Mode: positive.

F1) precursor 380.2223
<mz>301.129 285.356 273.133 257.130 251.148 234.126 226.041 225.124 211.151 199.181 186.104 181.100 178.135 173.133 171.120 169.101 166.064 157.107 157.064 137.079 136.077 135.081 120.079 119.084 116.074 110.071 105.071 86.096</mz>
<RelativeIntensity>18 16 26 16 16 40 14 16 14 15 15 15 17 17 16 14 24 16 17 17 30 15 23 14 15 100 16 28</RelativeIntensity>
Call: Fragments with one fitting formula: 173.133 C13H17+, 136.077 C8H10NO+, 105.071 C8H9+, 86.096 C5H12N+. RT 2.0 min.

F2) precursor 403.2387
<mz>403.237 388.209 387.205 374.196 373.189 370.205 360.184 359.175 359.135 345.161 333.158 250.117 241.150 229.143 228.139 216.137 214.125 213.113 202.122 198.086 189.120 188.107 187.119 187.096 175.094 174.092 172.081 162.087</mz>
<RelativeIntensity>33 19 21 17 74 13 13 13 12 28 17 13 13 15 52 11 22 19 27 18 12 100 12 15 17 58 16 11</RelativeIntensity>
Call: Unknown. RT 5.0 min.

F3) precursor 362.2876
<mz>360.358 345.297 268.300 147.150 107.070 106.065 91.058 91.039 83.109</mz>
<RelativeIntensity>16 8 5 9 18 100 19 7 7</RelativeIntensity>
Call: Fragments with one fitting formula: 147.150 C7H19N2O+, 91.039 C3H7O3+. Formula candidates: C19H40NO5+ (score 0.26, explains 53%). RT 7.5 min.

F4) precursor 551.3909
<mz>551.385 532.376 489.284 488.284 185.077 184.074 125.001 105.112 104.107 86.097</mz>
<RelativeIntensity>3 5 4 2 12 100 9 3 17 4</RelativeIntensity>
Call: Likely formula C28H56NO7P ([M+H]+, ion C28H57NO7P+). What was isolated is the M+1 isotope of that ion. RT 4.4 min.

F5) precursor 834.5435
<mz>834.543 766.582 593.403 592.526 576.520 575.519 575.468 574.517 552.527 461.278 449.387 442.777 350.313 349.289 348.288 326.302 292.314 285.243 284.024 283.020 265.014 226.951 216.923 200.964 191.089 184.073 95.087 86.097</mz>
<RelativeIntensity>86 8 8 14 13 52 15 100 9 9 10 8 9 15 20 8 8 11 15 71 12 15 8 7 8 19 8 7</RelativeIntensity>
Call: Fragments with one fitting formula: 95.087 C7H11+, 86.097 C5H12N+. RT 8.0 min.

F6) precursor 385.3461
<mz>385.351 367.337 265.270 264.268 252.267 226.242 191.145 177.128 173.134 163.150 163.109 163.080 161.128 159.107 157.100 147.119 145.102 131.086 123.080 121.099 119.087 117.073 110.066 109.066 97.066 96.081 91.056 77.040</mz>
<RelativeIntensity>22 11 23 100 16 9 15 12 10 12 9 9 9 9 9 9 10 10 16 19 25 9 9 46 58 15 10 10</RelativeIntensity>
<ion>"precursor" "C27H43+ loss of H2O" "" "" "" "" "C13H19O+ loss of C14H26" "C12H17O+" "C13H17+" "" "" "" "" "" "C12H13+" "" "C11H13+" "C10H11+" "C8H11O+" "" "C9H11+" "" "" "C7H9O+" "C6H9O+" "" "" "C6H5+"</ion>
Call: The ion is C27H45O+. RT 5.1 min.

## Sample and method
Source: Mus musculus
MS platform: impact
Study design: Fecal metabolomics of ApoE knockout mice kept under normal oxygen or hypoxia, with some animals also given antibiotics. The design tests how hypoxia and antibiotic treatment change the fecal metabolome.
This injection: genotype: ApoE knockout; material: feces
Study: ApoE-Knockout Mice Hypoxia Antibiotics
Accession: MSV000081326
